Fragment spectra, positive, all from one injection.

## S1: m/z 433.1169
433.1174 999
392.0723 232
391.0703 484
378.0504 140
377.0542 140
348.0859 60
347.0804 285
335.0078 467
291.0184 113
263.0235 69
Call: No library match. Ranked ion formulas (unconfirmed): C19H21N4O6S+ 0.34. Mass differences fit C3H6 to 391.0703, C4H8 to 377.0542. Observed at 4.7 min.

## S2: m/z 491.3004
450.1331 392
394.0703 430
393.0682 195
347.2209 999 C21H31O4+
219.1376 245 C14H19O2+
129.0908 341 C7H13O2+
127.0752 315 C7H11O2+
111.0803 278 C7H11O+
83.0854 424 C6H11+
71.0491 941 C4H7O+
Call: Ion formula probably C28H43O7+. A better scan would help confirm this. Confidence 0.78. Observed at 4.8 min.

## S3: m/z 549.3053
549.3032 607 C30H45O9+ (precursor)
531.2941 999 C30H43O8+
427.2800 399
426.2709 672
409.2714 678
408.2603 480
297.2204 876 C21H29O+
295.2047 509 C21H27O+
113.0594 830 C6H9O2+
85.0646 969 C5H9O+
Call: Ion C30H45O9+, likely [M+H]+ of C30H44O9; structure open. Likely class: Steroids and steroid derivatives. Confidence 0.82. Observed at 4.8 min.

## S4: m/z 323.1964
323.1958 999 C17H27N2O4+ (precursor)
305.1853 276 C17H25N2O3+
288.1788 38
287.1749 414 C17H23N2O2+
168.1016 116 C9H14NO2+
157.1052 35
156.1016 864 C8H14NO2+
150.0911 80 C9H12NO+
139.0751 26
138.0911 161 C8H12NO+
Call: Ion formula probably C17H27N2O4+. Confidence 0.82. Observed at 4.9 min.

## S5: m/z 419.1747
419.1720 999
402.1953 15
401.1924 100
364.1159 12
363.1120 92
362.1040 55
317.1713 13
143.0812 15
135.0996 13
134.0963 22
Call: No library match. No confident formula. Mass differences fit C4H8 to 363.1120. Fragments with one fitting formula: 143.0812 C6H11N2O2+, 134.0963 C9H12N+. Observed at 4.9 min.

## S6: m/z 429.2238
429.2241 999 C23H34NaO6+ (precursor)
412.2850 49
411.2883 62
287.1999 44 C19H27O2+
269.1895 37 C19H25O+
248.1700 67
247.1665 735 C14H24NaO2+
214.1071 48
205.0469 140 C9H10NaO4+
85.0647 40 C5H9O+
Call: Ion formula probably C23H34NaO6+. Confidence 0.71. Observed at 5.0 min.

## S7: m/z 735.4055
402.2321 140
401.2287 999 C22H34NaO5+
357.1664 38
248.1697 32
247.1664 369 C14H24NaO2+
177.0518 35
Call: Ion C41H60NaO10+, likely [M+Na]+ of C41H60O10; structure open. Another ion of the same compound would help confirm this. Confidence 0.71. Observed at 4.8 min.

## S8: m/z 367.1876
367.1870 999 C21H28NaO4+ (precursor)
349.2566 22
348.2229 28
330.2134 27
324.1990 100
227.1403 172 C14H20NaO+
163.0362 134 C7H8NaO3+
156.1016 27
95.0853 24 C7H11+
81.0698 25 C6H9+
Call: Ion C21H28NaO4+, likely [M+Na]+ of C21H28O4; structure open. A better scan would help confirm this. Confidence 0.92. Observed at 4.9 min.
Ranked candidates for C21H28O4 [M+Na]+: CC1CC(=O)C2=C(O1)OC1(C)CCC3C(C)(C)C=CC(=O)C3(C)C1C2, p=0.05 | CC1CC2=C(CC3C(C)(CCC4C(C)(C)C=CC(=O)C43C)O2)C(=O)O1, p=0.03 | CC(C=O)=CCCC(C)C1=CCC2(C)OC3=C(CC12)C(=O)CCC3O, p=0.03 | something else, p=0.89

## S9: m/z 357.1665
357.1665 999 C19H26NaO5+ (precursor)
339.1951 20
235.1307 15
204.1075 25
203.1040 363 C11H16NaO2+
185.1324 17 C14H17+
178.0553 20
177.0519 425 C8H10NaO3+
95.0855 16
83.0491 15
Call: Ion C19H26NaO5+, likely [M+Na]+ of C19H26O5; structure open. Confidence 0.89. Observed at 5.0 min.

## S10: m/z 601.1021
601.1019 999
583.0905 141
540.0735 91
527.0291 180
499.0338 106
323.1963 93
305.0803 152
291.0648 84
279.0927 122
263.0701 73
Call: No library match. Ranked ion formulas (unconfirmed): C29H21N4O9S+ 0.13. Mass differences fit H2O to 583.0905. Observed at 5.0 min.

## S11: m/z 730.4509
379.2471 742 C22H35O5+
362.2399 133
361.2366 999 C22H33O4+
343.2260 614 C22H31O3+
335.1845 388 C19H27O5+
311.1997 134 C21H27O2+
189.1635 224 C14H21+
187.1479 110 C14H19+
155.0699 158 C8H11O3+
123.0438 152 C7H7O2+
Call: Ion C41H64NO10+, likely [M+NH4]+ of C41H60O10; structure open. Confidence 0.77. Observed at 4.8 min.

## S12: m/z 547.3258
425.2677 354 C27H37O4+
407.2567 275
393.2238 208
385.2730 999 C25H37O3+
367.2626 454 C25H35O2+
147.1166 205 C11H15+
135.1167 188 C10H15+
107.0854 217 C8H11+
95.0854 216 C7H11+
85.0647 188 C5H9O+
Call: Ion C31H47O8+, likely [M+H]+ of C31H46O8; structure open. A better scan would help confirm this. Confidence 0.79. Observed at 4.9 min.

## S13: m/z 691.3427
358.1698 115
357.1664 999 C19H26NaO5+
203.1039 179 C11H16NaO2+
177.0519 204 C8H10NaO3+
Call: Ion C38H52NaO10+, likely [2M+Na]+ of C19H26O5; structure open. Another ion of the same compound would help confirm this. Confidence 0.83. Observed at 4.8 min.

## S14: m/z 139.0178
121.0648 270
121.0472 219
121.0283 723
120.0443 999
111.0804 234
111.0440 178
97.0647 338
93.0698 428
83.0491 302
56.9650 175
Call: Probably not a sample metabolite as such: calcium adduct ion, CaC4H7N2O+. A better scan would help confirm this. Confidence 0.77. Observed at 5.0 min.

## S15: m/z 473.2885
473.2908 999 C28H41O6+ (precursor)
455.2804 584
433.1666 500
433.1177 552
432.1180 394
376.0522 507
272.0801 440
229.1220 391 C15H17O2+
121.1010 454 C9H13+
71.0491 550 C4H7O+
Call: Ion formula probably C28H41O6+. Confidence 0.76. Observed at 4.9 min.

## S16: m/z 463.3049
463.3038 999 C27H43O6+ (precursor)
445.2936 472 C27H41O5+
427.2831 846 C27H39O4+
409.2727 504 C27H37O3+
309.1368 368
285.1844 235 C19H25O2+
281.1419 244
263.1315 526
113.0595 310 C6H9O2+
85.0647 369 C5H9O+
Call: Ion C27H43O6+, likely [M+H]+ of C27H42O6; structure open. Likely class: Steroids and steroid derivatives. Confidence 0.89. Observed at 4.8 min.

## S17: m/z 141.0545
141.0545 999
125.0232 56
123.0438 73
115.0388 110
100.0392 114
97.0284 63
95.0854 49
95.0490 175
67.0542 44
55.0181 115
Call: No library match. No confident formula. Mass differences fit H2O to 123.0438, CH2O2 to 95.0490, C2H2O3 to 67.0542. Fragments with one fitting formula: 125.0232 C6H5O3+, 123.0438 C7H7O2+, 115.0388 C5H7O3+, 100.0392 C4H6NO2+, 97.0284 C5H5O2+, 95.0490 C6H7O+, 67.0542 C5H7+, 55.0181 C3H3O+. Observed at 4.9 min.

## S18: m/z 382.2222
382.2217 999 C20H32NO6+ (precursor)
345.2356 86
250.1068 60 C13H16NO4+
226.1068 75 C11H16NO4+
198.1123 424 C10H16NO3+
154.0496 85 C7H8NO3+
153.0908 110 C9H13O2+
121.1010 55 C9H13+
95.0854 91 C7H11+
95.0490 57 C6H7O+
Call: Ion formula probably C20H32NO6+. Confidence 0.63. Observed at 4.9 min.

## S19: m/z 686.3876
336.1880 100
335.1845 999 C19H27O5+
317.1739 135 C19H25O4+
303.1584 58 C18H23O4+
285.1479 118 C18H21O3+
267.1375 85 C18H19O2+
257.1532 65 C17H21O2+
181.1220 94 C11H17O2+
163.1114 95 C11H15O+
123.0437 58 C7H7O2+
Call: Ion C38H56NO10+, likely [2M+NH4]+ of C19H26O5; structure open. Another ion of the same compound would help confirm this. Confidence 0.86. Observed at 4.8 min.

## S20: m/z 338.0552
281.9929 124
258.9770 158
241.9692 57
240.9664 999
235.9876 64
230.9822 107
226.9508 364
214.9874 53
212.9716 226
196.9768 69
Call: Likely inorganic or metal-containing ion. Confidence 0.80. Observed at 4.7 min.

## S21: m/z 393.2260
346.0188 652
337.0060 999
336.0004 439
333.0758 669
315.0648 641
287.0696 421
221.1531 423 C14H21O2+
149.0231 411 C8H5O3+
129.0544 626 C6H9O3+
101.0596 787 C5H9O2+
Call: Ion C22H33O6+, likely [M+H]+ of C22H32O6; structure open. A better scan would help confirm this. Confidence 0.86. Observed at 4.9 min.

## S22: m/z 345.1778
345.1765 999 C17H26N2NaO4+ (precursor)
327.1959 33
224.0001 35
187.1478 23 C14H19+
179.0867 24
178.0836 563 C8H13NNaO2+
147.1165 29 C11H15+
145.1011 30 C11H13+
141.0544 18
123.0439 28 C7H7O2+
Call: Ion formula probably C17H26N2NaO4+. Another ion of the same compound would help confirm this. Confidence 0.81. Observed at 5.0 min.

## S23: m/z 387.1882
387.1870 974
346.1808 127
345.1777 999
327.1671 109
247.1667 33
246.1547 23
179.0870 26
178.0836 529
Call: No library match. Ranked ion formulas (unconfirmed): C19H28N2NaO5+ 0.08. Mass differences fit C2H2O to 345.1777, C2H4O2 to 327.1671. Observed at 4.8 min.

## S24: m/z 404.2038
404.2027 999 C20H31NNaO6+ (precursor)
386.1997 31
385.1976 76
367.1874 40
363.0618 36
362.1162 32
327.1947 34
249.1725 120 C15H23NO2+•
248.1698 112
247.1667 81 C14H24NaO2+
Call: Ion formula probably C20H31NNaO6+. Confidence 0.59. Observed at 4.9 min.

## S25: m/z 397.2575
379.2473 634 C22H35O5+
361.2368 185 C22H33O4+
357.1665 647
243.1372 215
225.1272 249
153.0544 999 C8H9O3+
139.0388 476 C7H7O3+
135.1167 234 C10H15+
121.1010 186 C9H13+
109.1010 241 C8H13+
Call: Ion C22H37O6+, likely [M+H]+ of C22H36O6; structure open. Likely class: Prenol lipids. Confidence 0.85. Observed at 4.7 min.
Ranked candidates for C22H36O6 [M+H]+: COC1CC(O)C(=O)C(CC=C(C)CCC=C(C)CCC(O)C(C)(C)O)=C1O (in silico), p=0.18 | something else, p=0.82

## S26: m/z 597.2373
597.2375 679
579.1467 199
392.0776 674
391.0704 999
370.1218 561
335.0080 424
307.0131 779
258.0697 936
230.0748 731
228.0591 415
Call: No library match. Ranked ion formulas (unconfirmed): C30H37N4O7S+ 0.08. Observed at 4.7 min.

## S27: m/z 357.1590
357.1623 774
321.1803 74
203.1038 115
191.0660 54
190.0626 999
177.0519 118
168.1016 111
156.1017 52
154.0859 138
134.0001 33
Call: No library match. No confident formula. Fragments with one fitting formula: 156.1017 C8H14NO2+, 154.0859 C8H12NO2+. Observed at 4.7 min.

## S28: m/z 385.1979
385.1979 999 C21H30NaO5+ (precursor)
345.0160 46
246.1543 37
245.1509 416 C14H22NaO2+
231.1353 89 C13H20NaO2+
229.1566 19 C14H22NaO+
223.9999 18
179.0317 16
163.0363 33 C7H8NaO3+
95.0854 17 C7H11+
Call: Ion C21H30NaO5+, likely [M+Na]+ of C21H30O5; structure open. Confidence 0.84. Observed at 4.9 min.

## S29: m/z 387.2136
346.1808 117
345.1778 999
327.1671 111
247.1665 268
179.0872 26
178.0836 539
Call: Ion C21H32NaO5+, likely [M+Na]+ of C21H32O5; structure open. Observed at 4.7 min.

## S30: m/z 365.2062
365.2058 98 C19H29N2O5+ (precursor)
324.1988 123
323.1956 999 C17H27N2O4+
306.1888 21
305.1852 177 C17H25N2O3+
287.1748 182 C17H23N2O2+
168.1014 24
156.1016 299 C8H14NO2+
138.0911 49 C8H12NO+
Call: Ion formula probably C19H29N2O5+. Confidence 0.53. Observed at 4.7 min.

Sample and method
Species: Alternaria
MS platform: Q Exactive
Run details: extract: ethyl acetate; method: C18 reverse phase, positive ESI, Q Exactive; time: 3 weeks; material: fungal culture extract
Project: Chemical and Genetic Fungal Diversity
